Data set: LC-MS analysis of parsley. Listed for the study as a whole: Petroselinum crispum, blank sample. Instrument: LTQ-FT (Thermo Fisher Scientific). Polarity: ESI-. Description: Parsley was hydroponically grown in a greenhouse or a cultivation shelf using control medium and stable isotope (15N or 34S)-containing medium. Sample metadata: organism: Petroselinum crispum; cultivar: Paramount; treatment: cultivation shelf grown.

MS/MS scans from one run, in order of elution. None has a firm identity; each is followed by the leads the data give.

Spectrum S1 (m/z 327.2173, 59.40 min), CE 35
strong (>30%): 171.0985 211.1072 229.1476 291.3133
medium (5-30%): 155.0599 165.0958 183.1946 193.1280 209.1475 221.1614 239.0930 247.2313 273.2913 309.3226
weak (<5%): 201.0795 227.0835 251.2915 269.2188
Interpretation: Composition C18H31O5-; not identified further. This scan alone may not settle the call. Much of the strong signal is not assigned to this ion.

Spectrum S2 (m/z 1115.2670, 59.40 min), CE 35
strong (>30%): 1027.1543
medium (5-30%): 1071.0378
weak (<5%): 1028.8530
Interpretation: Best ion formula, uncertain: C54H51O26-. This ion alone may not settle the call. Much of the strong signal is not assigned to this ion.

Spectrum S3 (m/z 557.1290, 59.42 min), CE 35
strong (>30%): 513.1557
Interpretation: Best ion formula, uncertain: C27H25O13-. This scan alone may not settle the call. Much of the strong signal is not assigned to this ion.

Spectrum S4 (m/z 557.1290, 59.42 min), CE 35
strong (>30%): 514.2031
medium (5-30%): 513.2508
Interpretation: Best ion formula, uncertain: C27H25O13-. This scan alone may not settle the call. Much of the strong signal is not assigned to this ion.

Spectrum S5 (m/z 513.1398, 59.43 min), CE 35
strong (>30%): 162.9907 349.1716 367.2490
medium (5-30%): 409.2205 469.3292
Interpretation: Composition C26H25O11-; not identified further. This scan alone may not settle the call. Much of the strong signal is not assigned to this ion.

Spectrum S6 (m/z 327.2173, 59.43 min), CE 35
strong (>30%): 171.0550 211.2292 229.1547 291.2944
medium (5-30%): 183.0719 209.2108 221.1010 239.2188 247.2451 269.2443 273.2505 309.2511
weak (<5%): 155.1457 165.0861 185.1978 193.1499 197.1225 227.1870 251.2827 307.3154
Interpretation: Composition C18H31O5-; not identified further. This scan alone may not settle the call. Much of the strong signal is not assigned to this ion.

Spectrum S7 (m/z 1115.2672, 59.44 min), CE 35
strong (>30%): 1027.2858 [C52H51O22- loss of C2O4]
medium (5-30%): 1071.0853
weak (<5%): 1029.0221
Interpretation: Best ion formula, uncertain: C54H51O26-. This ion alone may not settle the call. Estimated probability 0.59.

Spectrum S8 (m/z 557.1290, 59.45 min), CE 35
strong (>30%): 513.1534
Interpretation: Best ion formula, uncertain: C27H25O13-. This scan alone may not settle the call. Much of the strong signal is not assigned to this ion.

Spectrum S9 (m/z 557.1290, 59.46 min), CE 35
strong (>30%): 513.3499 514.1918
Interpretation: Best ion formula, uncertain: C27H25O13-. This scan alone may not settle the call. Much of the strong signal is not assigned to this ion.

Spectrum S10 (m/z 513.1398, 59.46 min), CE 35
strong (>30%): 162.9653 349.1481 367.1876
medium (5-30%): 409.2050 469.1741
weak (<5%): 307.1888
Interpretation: Composition C26H25O11-; not identified further. This scan alone may not settle the call. Much of the strong signal is not assigned to this ion.

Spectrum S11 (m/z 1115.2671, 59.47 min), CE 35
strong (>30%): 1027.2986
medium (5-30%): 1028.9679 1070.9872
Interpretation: Best ion formula, uncertain: C54H51O26-. This ion alone may not settle the call. Much of the strong signal is not assigned to this ion.

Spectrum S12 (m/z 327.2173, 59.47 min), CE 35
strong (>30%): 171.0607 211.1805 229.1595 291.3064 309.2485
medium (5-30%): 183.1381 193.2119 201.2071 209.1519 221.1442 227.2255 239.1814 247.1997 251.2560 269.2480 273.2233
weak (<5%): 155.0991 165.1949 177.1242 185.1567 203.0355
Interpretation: Best ion formula, uncertain: C18H31O5-. Much of the strong signal is not assigned to this ion.

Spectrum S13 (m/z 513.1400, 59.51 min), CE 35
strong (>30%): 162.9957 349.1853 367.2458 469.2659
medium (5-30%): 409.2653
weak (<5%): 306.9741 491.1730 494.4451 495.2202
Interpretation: Composition C26H25O11-; not identified further. This scan alone may not settle the call. Much of the strong signal is not assigned to this ion.

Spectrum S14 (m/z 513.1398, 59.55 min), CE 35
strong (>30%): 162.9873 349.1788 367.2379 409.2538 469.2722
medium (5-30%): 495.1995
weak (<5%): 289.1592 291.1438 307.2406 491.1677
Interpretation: Composition C26H25O11-; not identified further. This scan alone may not settle the call.

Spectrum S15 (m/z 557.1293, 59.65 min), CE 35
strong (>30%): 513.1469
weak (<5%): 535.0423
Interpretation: Formula candidates: C31H27O6P2- (score 0.18, explains 63%); C20H30O16P- (score 0.11, explains 63%).

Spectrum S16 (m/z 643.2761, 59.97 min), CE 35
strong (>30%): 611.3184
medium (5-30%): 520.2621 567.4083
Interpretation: Best ion formula, uncertain: C34H43O12-. This scan alone may not settle the call. Much of the strong signal is not assigned to this ion.
